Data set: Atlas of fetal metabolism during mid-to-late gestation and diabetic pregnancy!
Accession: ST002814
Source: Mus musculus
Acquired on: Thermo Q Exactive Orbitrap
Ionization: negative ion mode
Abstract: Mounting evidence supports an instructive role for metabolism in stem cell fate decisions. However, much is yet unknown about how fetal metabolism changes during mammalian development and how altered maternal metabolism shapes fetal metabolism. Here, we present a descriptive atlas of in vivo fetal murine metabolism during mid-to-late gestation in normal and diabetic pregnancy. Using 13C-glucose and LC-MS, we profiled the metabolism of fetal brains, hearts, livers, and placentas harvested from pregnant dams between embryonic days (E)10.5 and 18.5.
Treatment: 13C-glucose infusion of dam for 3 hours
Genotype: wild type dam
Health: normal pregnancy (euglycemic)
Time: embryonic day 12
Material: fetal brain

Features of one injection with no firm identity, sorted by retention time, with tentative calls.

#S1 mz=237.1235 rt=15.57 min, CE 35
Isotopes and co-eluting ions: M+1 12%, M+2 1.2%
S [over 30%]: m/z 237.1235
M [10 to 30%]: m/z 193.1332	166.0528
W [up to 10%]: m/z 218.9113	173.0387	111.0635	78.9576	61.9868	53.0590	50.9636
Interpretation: Tentative composition C12H17N2O3-. A better scan would help confirm this.

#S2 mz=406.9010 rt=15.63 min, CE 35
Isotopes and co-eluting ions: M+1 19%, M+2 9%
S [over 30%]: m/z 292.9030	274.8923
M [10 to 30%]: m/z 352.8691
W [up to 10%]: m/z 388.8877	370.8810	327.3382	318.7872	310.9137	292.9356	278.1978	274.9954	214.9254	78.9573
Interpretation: Likely inorganic or metal-containing ion.

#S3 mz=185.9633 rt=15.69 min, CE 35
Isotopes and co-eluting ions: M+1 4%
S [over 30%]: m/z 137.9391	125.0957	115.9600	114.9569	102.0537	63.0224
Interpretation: Likely inorganic or metal-containing ion.

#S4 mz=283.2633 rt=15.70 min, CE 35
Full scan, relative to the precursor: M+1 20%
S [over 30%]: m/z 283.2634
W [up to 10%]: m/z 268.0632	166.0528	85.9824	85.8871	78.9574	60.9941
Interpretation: Tentative composition C18H35O2-.

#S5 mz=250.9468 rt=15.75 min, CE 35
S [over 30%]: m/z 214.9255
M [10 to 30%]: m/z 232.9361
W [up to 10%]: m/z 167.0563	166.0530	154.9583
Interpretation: Likely inorganic or metal-containing ion.

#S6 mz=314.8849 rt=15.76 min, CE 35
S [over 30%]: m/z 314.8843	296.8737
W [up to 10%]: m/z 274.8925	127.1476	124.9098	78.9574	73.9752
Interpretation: Likely inorganic or metal-containing ion. A better scan would help confirm this.

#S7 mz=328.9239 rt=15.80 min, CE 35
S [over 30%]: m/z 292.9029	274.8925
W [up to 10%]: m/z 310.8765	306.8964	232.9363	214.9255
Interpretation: Likely inorganic or metal-containing ion.

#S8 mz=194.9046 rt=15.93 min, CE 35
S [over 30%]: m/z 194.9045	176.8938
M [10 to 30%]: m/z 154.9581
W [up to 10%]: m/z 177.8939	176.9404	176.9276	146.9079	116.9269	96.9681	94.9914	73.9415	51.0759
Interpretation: Likely inorganic or metal-containing ion.

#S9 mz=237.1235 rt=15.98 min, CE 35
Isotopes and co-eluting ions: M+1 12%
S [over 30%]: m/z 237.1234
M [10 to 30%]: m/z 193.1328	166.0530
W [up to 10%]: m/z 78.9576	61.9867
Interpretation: Tentative composition C12H17N2O3-. A better scan would help confirm this.

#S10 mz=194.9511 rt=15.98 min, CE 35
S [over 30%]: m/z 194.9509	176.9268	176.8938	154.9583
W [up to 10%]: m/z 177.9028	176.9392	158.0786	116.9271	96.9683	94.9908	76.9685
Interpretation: Likely inorganic or metal-containing ion. The spectrum may be mixed.

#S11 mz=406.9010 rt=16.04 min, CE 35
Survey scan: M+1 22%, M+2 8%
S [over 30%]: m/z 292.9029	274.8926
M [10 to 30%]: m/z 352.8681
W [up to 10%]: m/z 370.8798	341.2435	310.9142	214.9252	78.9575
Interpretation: Likely inorganic or metal-containing ion.

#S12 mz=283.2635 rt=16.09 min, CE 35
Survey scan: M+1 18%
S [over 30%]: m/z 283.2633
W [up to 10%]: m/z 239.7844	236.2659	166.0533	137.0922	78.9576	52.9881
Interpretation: Tentative composition C18H35O2-.

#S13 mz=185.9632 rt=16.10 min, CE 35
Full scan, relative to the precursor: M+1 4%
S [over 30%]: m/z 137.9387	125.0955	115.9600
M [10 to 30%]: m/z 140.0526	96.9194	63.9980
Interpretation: Likely inorganic or metal-containing ion. A better scan would help confirm this.

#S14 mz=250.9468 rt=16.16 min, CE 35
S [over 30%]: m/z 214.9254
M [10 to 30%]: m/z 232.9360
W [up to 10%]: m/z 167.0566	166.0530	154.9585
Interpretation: Likely inorganic or metal-containing ion.

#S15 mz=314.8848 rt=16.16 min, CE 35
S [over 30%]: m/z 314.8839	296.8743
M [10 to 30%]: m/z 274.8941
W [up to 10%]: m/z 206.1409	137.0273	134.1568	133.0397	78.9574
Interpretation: Likely inorganic or metal-containing ion.
